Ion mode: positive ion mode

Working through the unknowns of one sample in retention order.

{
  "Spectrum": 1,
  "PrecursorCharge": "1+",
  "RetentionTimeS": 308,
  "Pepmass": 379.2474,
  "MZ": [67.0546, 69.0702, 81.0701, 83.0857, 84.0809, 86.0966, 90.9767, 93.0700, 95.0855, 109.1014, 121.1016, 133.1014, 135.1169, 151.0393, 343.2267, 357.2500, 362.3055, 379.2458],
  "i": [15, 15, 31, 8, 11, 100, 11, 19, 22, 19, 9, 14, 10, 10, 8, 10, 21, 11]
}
By mass alone: 135.1169 C10H15+, 133.1014 C10H13+, 121.1016 C9H13+, 109.1014 C8H13+, 95.0855 C7H11+, 93.0700 C7H9+, 86.0966 C5H12N+, 84.0809 C5H10N+, 83.0857 C6H11+, 81.0701 C6H9+, 69.0702 C5H9+, 67.0546 C5H7+. Possible markers: 86.0966 (leucine or isoleucine immonium). No formula scored well. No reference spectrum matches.

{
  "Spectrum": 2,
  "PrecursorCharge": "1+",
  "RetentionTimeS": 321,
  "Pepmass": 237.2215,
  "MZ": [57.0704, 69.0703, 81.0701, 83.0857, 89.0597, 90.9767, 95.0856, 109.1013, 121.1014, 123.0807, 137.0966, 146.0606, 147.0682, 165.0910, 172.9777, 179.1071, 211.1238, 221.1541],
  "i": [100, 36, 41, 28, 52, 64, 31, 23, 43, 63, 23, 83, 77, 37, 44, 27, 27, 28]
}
Composition C16H29O+; not identified further. Some main peaks are unassigned, so the spectrum may be mixed.

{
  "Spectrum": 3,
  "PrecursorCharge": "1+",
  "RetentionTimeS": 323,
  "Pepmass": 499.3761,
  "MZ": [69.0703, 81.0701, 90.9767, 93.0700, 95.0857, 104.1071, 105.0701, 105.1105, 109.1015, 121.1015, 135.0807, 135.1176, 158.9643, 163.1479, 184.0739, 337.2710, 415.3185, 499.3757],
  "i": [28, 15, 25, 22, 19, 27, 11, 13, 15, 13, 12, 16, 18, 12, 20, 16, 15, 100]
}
By mass alone: 163.1479 C12H19+, 135.1176 C10H15+, 135.0807 C9H11O+, 121.1015 C9H13+, 109.1015 C8H13+, 105.0701 C8H9+, 104.1071 C5H14NO+, 95.0857 C7H11+, 93.0700 C7H9+, 81.0701 C6H9+, 69.0703 C5H9+. Possible markers: 104.1071 (choline). No formula scored well. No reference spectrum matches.

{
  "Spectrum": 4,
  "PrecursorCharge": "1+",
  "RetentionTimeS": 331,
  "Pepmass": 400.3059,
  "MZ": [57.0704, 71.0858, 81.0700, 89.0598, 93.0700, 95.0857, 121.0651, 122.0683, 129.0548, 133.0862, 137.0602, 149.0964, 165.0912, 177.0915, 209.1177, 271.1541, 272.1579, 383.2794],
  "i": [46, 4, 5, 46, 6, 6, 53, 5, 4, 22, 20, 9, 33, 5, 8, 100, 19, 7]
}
[M+NH4]+ of C22H38O5, probably Triton X-45(n=4), CC(C)(C)CC(C)(C)c1ccc(OCCOCCOCCOCCO)cc1. Likely class: Benzene and substituted derivatives. Confidence 0.77.
Peaks: 57.0704 = C4H9+ (piece *C(C)(C)C); 71.0858 = C5H11+ (piece *CC(C)(C)C); 81.0700 = C6H9+; 93.0700 = C7H9+; 95.0857 = C7H11+; 121.0651 = C8H9O+; 129.0548 = C6H9O3+; 137.0602 = C8H9O2+; 149.0964 = C10H13O+; 165.0912 = C10H13O2+; 177.0915 = C11H13O2+; 209.1177 = C12H17O3+; 271.1541 = C14H23O5+ (piece *c1ccc(OCCOCCOCCOCCO)cc1); 383.2794 = C22H39O5+ (loss of NH3)
Structure candidates for C22H38O5 [M+NH4]+, most likely first: Triton X-45(n=4), CC(C)(C)CC(C)(C)c1ccc(OCCOCCOCCOCCO)cc1 77%; something else 23%

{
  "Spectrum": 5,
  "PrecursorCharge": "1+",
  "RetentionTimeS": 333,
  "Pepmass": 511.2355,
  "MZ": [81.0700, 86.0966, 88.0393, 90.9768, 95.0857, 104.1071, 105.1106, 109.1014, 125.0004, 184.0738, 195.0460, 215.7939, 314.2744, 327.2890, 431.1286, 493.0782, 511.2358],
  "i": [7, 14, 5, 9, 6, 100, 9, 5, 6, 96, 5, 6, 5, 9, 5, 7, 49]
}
By mass alone: 109.1014 C8H13+, 104.1071 C5H14NO+, 95.0857 C7H11+, 88.0393 C3H6NO2+, 86.0966 C5H12N+, 81.0700 C6H9+. Possible markers: 104.1071 (choline). No formula scored well. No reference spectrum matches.

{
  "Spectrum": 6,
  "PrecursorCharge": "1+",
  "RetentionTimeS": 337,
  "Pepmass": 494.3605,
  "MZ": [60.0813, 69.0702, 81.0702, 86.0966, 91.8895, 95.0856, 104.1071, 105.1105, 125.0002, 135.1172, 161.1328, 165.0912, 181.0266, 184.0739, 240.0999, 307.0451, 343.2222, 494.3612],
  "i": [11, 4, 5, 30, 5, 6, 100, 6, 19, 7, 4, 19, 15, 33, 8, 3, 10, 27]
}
A weak lead: LPC O-17:1, C25H52NO6P, [M+H]+. Confidence 0.54.
Peaks: 60.0813 = C3H10N+; 69.0702 = C5H9+; 81.0702 = C6H9+; 86.0966 = C5H12N+; 95.0856 = C7H11+; 104.1071 = C5H14NO+; 125.0002 = C2H6O4P+; 135.1172 = C10H15+; 161.1328 = C12H17+; 165.0912 = C10H13O2+; 181.0266 = C5H10O5P+; 184.0739 = C5H15NO4P+; 240.0999 = C8H19NO5P+; 494.3612 = precursor

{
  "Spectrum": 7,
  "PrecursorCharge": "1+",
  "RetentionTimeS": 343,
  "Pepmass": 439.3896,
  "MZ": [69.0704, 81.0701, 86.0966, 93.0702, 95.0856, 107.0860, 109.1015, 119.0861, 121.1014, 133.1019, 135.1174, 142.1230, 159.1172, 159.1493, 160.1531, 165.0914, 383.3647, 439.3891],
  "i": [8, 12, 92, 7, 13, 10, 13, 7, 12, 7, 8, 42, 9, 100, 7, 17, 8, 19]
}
C26H51N2O3+; most likely C26H47NO3 as [M+NH4]+. No structure assigned. Confidence 0.72.
Peaks: 69.0704 = C5H9+; 81.0701 = C6H9+; 86.0966 = C5H12N+; 93.0702 = C7H9+; 95.0856 = C7H11+; 107.0860 = C8H11+; 109.1015 = C8H13+; 119.0861 = C9H11+; 121.1014 = C9H13+; 133.1019 = C10H13+; 135.1174 = C10H15+; 142.1230 = C8H16NO+; 159.1172 = C12H15+; 159.1493 = C8H19N2O+; 165.0914 = C10H13O2+; 383.3647 = C23H47N2O2+ (loss of C3H4O); 439.3891 = precursor

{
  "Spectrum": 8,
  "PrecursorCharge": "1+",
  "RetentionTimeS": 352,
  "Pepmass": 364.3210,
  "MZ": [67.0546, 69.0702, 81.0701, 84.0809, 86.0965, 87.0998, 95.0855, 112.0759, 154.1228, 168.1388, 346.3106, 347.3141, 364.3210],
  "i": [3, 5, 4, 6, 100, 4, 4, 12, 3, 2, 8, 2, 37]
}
A weak lead: FA 18:2;O amide of piperidine, C23H41NO2, [M+H]+. Confidence 0.58.
Peaks: 69.0702 = C5H9+; 81.0701 = C6H9+; 84.0809 = C5H10N+; 86.0965 = C5H12N+; 95.0855 = C7H11+; 112.0759 = C6H10NO+; 346.3106 = C23H40NO+ (loss of H2O); 364.3210 = precursor

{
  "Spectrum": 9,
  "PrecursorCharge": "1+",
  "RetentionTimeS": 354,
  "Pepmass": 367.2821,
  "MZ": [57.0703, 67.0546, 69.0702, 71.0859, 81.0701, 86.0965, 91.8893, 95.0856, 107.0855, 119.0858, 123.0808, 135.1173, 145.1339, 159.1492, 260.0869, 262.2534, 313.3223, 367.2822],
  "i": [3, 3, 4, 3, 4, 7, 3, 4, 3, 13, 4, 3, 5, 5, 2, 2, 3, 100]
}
By mass alone: 159.1492 C8H19N2O+, 145.1339 C7H17N2O+, 135.1173 C10H15+, 123.0808 C8H11O+, 119.0858 C9H11+, 107.0855 C8H11+, 95.0856 C7H11+, 86.0965 C5H12N+, 81.0701 C6H9+, 71.0859 C5H11+, 69.0702 C5H9+, 67.0546 C5H7+, 57.0703 C4H9+. Possible markers: 86.0965 (leucine or isoleucine immonium). No formula scored well. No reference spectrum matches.

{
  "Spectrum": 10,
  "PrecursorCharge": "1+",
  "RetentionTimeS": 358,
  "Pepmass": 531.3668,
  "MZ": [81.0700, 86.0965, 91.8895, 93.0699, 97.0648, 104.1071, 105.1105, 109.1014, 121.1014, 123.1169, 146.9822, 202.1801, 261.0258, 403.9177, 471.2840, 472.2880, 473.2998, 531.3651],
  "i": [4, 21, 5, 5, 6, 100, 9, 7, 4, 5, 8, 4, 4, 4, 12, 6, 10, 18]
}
By mass alone: 123.1169 C9H15+, 109.1014 C8H13+, 104.1071 C5H14NO+, 97.0648 C6H9O+, 93.0699 C7H9+, 86.0965 C5H12N+. Possible markers: 104.1071 (choline), 86.0965 (leucine or isoleucine immonium). No formula scored well. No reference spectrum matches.

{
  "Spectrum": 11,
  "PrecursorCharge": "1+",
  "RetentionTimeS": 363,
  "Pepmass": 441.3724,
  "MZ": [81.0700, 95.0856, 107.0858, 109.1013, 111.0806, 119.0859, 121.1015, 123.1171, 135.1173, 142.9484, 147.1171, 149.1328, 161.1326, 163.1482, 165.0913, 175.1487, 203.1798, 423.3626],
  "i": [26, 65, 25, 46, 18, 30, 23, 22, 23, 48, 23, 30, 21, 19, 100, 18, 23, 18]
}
Tentatively Soyaspongenol C, CC1(C)C=CC2(C)CCC3(C)C(=CCC4C5(C)CCC(O)C(C)(CO)C5CCC43C)C2C1 (C30H48O2, [M+H]+). Confidence 0.55.
Peaks: 81.0700 = C6H9+; 95.0856 = C7H11+; 107.0858 = C8H11+; 109.1013 = C8H13+; 111.0806 = C7H11O+; 119.0859 = C9H11+; 121.1015 = C9H13+; 123.1171 = C9H15+; 135.1173 = C10H15+; 147.1171 = C11H15+; 149.1328 = C11H17+; 161.1326 = C12H17+; 163.1482 = C12H19+; 165.0913 = C10H13O2+; 175.1487 = C13H19+; 203.1798 = C15H23+; 423.3626 = C30H47O+ (loss of H2O)
Structure candidates for C30H48O2 [M+H]+, most likely first: Soyaspongenol C, CC1(C)C=CC2(C)CCC3(C)C(=CCC4C5(C)CCC(O)C(C)(CO)C5CCC43C)C2C1 55%; Canophyllal, CC1C(=O)CCC2C1(C)CCC1C2(C)CCC2(C)C3CC(C)(C)CCC3(C=O)CCC12C 11%; 22-Hydoxy-2-hopen-1-one, CC(C)(O)C1CCC2(C)C1CCC1(C)C2CCC2C3(C)C(=O)C=CC(C)(C)C3CCC21C 6%; CC1C(=O)CCC2C1(C)CCC1(C)C3CCC4(C=O)CCC(C)(C)CC4C3(C)CCC21C 5%; something else 23%

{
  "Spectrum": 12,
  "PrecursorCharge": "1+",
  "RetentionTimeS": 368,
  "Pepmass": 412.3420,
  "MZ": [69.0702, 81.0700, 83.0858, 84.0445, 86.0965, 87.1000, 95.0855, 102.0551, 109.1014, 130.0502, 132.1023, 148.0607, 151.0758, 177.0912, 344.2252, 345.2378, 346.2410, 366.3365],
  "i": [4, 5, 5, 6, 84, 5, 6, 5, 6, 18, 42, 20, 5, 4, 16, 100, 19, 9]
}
Composition C24H46NO4+; not identified further. Likely class: Carboxylic acids and derivatives. Confidence 1.00.
Peaks: 81.0700 = C6H9+; 83.0858 = C6H11+; 84.0445 = C4H6NO+; 86.0965 = C5H12N+; 95.0855 = C7H11+; 102.0551 = C4H8NO2+; 109.1014 = C8H13+; 130.0502 = C5H8NO3+; 132.1023 = C6H14NO2+; 148.0607 = C5H10NO4+; 151.0758 = C9H11O2+; 177.0912 = C11H13O2+; 366.3365 = C23H44NO2+ (loss of CH2O2)

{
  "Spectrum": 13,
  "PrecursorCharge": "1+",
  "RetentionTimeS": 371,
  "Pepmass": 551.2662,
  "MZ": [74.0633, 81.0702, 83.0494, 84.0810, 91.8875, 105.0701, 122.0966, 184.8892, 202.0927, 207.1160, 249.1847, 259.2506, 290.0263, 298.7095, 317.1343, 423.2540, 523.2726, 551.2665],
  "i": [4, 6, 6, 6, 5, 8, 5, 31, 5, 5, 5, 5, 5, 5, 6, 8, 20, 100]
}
Mass differences fit CO to 523.2726. By mass alone: 122.0966 C8H12N+, 105.0701 C8H9+, 84.0810 C5H10N+, 83.0494 C5H7O+, 81.0702 C6H9+. Possible markers: 84.0810 (lysine or pipecolate immonium). No formula scored well. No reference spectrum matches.

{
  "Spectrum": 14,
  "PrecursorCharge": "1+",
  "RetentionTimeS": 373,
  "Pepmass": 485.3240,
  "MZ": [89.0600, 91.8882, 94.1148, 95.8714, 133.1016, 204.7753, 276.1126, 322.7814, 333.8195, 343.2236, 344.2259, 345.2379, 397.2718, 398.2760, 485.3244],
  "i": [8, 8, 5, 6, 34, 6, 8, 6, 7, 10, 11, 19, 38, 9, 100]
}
Best ion formula, uncertain: C28H46NaO5+. Another ion of the same compound would help confirm this.

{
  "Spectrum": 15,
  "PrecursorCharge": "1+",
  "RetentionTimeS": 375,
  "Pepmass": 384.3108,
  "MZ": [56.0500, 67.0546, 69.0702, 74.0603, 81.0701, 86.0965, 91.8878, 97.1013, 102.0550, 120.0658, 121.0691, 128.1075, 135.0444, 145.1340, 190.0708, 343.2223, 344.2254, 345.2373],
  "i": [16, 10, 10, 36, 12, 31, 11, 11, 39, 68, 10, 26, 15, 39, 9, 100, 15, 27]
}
Composition C22H42NO4+; not identified further. Likely class: Carboxylic acids and derivatives. Confidence 0.99.
Peaks: 56.0500 = C3H6N+; 67.0546 = C5H7+; 69.0702 = C5H9+; 74.0603 = C3H8NO+; 81.0701 = C6H9+; 86.0965 = C5H12N+; 97.1013 = C7H13+; 102.0550 = C4H8NO2+; 120.0658 = C4H10NO3+; 128.1075 = C7H14NO+; 135.0444 = C8H7O2+

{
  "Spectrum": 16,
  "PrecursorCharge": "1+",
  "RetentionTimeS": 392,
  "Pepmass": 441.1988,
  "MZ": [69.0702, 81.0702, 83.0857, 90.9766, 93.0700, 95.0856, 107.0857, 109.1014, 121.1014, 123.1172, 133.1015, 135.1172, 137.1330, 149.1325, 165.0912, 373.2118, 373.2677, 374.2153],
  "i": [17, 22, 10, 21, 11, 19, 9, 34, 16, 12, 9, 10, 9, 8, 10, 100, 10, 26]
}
By mass alone: 149.1325 C11H17+, 137.1330 C10H17+, 135.1172 C10H15+, 133.1015 C10H13+, 123.1172 C9H15+, 121.1014 C9H13+, 109.1014 C8H13+, 107.0857 C8H11+, 95.0856 C7H11+, 93.0700 C7H9+, 83.0857 C6H11+, 81.0702 C6H9+, 69.0702 C5H9+. No formula scored well. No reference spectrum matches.

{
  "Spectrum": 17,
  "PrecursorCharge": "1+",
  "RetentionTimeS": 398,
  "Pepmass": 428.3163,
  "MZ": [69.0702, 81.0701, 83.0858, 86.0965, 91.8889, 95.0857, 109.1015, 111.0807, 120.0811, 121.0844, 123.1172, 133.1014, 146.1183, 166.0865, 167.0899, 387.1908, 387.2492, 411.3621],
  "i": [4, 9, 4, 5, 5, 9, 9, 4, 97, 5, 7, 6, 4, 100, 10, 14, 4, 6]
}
C27H42NO3+; most likely C27H41NO3 as [M+H]+. No structure assigned. Confidence 0.92.
Peaks: 81.0701 = C6H9+; 83.0858 = C6H11+; 86.0965 = C5H12N+; 95.0857 = C7H11+; 109.1015 = C8H13+; 120.0811 = C8H10N+; 123.1172 = C9H15+; 133.1014 = C10H13+; 146.1183 = C7H16NO2+; 166.0865 = C9H12NO2+

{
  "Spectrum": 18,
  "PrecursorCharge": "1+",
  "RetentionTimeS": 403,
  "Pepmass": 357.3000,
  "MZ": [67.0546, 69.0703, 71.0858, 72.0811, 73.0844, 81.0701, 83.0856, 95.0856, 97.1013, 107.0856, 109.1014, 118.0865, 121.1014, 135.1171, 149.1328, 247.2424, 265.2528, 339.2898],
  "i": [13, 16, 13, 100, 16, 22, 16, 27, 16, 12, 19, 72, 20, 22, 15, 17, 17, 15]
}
Composition C21H41O4+; not identified further. Likely class: Glycerolipids. Confidence 1.00.
Peaks: 67.0546 = C5H7+; 69.0703 = C5H9+; 71.0858 = C5H11+; 81.0701 = C6H9+; 83.0856 = C6H11+; 95.0856 = C7H11+; 97.1013 = C7H13+; 107.0856 = C8H11+; 109.1014 = C8H13+; 121.1014 = C9H13+; 135.1171 = C10H15+; 149.1328 = C11H17+; 247.2424 = C18H31+; 265.2528 = C18H33O+ (loss of C3H8O3); 339.2898 = C21H39O3+ (loss of H2O)

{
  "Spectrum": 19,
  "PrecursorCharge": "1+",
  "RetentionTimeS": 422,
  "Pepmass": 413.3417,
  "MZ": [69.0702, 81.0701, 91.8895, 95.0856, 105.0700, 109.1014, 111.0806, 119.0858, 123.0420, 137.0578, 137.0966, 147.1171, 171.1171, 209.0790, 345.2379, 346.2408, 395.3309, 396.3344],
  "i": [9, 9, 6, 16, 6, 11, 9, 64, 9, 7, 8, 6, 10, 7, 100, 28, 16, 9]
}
C28H45O2+; most likely C28H44O2 as [M+H]+. No structure assigned. Some main peaks are unassigned, so the spectrum may be mixed.

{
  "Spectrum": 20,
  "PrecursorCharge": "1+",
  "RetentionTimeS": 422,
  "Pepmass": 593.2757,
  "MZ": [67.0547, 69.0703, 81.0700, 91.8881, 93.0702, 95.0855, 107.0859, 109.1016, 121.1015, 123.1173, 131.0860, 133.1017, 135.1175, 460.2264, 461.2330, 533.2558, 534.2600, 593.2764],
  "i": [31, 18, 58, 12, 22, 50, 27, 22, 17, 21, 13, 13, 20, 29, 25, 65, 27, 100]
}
Best ion formula, uncertain: C35H37N4O5+. Confidence 0.70.
Peaks: 67.0547 = C5H7+; 69.0703 = C5H9+; 81.0700 = C6H9+; 93.0702 = C7H9+; 95.0855 = C7H11+; 107.0859 = C8H11+; 109.1016 = C8H13+; 121.1015 = C9H13+; 123.1173 = C9H15+; 131.0860 = C10H11+; 133.1017 = C10H13+; 135.1175 = C10H15+; 533.2558 = C33H33N4O3+ (loss of C2H4O2); 593.2764 = precursor

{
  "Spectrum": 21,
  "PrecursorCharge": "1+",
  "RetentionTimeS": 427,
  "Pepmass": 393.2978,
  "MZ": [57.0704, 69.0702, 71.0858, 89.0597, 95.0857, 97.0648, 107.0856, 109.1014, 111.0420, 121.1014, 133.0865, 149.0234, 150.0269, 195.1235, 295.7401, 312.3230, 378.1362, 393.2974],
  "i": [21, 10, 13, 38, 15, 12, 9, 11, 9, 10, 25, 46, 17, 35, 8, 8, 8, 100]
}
Best ion formula, uncertain: C22H42NaO4+. Confidence 0.80.
Peaks: 57.0704 = C4H9+; 69.0702 = C5H9+; 71.0858 = C5H11+; 95.0857 = C7H11+; 97.0648 = C6H9O+; 107.0856 = C8H11+; 109.1014 = C8H13+; 111.0420 = C4H8NaO2+; 121.1014 = C9H13+; 393.2974 = precursor

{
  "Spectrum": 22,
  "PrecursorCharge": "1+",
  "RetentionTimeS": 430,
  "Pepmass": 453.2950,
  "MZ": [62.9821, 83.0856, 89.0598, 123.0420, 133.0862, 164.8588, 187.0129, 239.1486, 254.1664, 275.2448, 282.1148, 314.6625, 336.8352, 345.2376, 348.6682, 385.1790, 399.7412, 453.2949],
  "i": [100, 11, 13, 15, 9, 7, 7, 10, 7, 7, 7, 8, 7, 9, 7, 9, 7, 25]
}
By mass alone: 133.0862 C6H13O3+, 89.0598 C4H9O2+, 83.0856 C6H11+. No formula scored well. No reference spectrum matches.

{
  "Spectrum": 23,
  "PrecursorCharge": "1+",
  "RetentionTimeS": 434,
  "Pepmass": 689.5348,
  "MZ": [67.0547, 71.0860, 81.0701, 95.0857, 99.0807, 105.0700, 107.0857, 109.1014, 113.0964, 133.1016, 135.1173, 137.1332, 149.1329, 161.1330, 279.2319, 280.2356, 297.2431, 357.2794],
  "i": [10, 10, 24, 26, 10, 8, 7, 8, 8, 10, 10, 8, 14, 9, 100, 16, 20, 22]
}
Candidate ion formulas, none certain: C42H73O7+ (95% of fragment height). If right, neutral C42H72O7, [M+H]+. If C42H73O7+: main product ions: 357.2794 C24H37O2+, 297.2431 C18H33O3+, 279.2319 C18H31O2+, 161.1330 C12H17+, 149.1329 C11H17+, 137.1332 C10H17+, 135.1173 C10H15+, 133.1016 C10H13+, 113.0964 C7H13O+, 109.1014 C8H13+, 107.0857 C8H11+, 105.0700 C8H9+, 99.0807 C6H11O+, 95.0857 C7H11+, 81.0701 C6H9+, 71.0860 C5H11+, 67.0547 C5H7+. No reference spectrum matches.

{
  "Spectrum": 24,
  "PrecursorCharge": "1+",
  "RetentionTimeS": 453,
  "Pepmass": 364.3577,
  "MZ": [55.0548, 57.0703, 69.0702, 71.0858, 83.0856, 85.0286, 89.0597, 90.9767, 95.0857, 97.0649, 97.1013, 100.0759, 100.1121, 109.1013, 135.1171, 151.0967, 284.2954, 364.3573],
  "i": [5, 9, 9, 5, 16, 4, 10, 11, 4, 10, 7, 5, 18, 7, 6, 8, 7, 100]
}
Composition C24H46NO+; not identified further. This scan alone may not settle the call. Confidence 0.98.
Peaks: 55.0548 = C4H7+; 57.0703 = C4H9+; 69.0702 = C5H9+; 71.0858 = C5H11+; 83.0856 = C6H11+; 95.0857 = C7H11+; 97.0649 = C6H9O+; 97.1013 = C7H13+; 100.0759 = C5H10NO+; 100.1121 = C6H14N+; 109.1013 = C8H13+; 135.1171 = C10H15+; 284.2954 = C18H38NO+ (loss of C6H8); 364.3573 = precursor

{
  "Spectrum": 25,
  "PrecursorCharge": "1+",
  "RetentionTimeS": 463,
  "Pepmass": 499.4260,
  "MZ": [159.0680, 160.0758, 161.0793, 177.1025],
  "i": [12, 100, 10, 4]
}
Likely N-behenoyl-5-hydroxytryptamide, CCCCCCCCCCCCCCCCCCCCCC(=O)NCCc1c[nH]c2ccc(O)cc12 or a close isomer (C32H54N2O2, [M+H]+). Likely class: Indoles and derivatives. Confidence 0.88.
Peaks: 159.0680 = C10H9NO+•; 160.0758 = C10H10NO+; 177.1025 = C10H13N2O+
Structure candidates for C32H54N2O2 [M+H]+, most likely first: N-behenoyl-5-hydroxytryptamide, CCCCCCCCCCCCCCCCCCCCCC(=O)NCCc1c[nH]c2ccc(O)cc12 88%; something else 12%
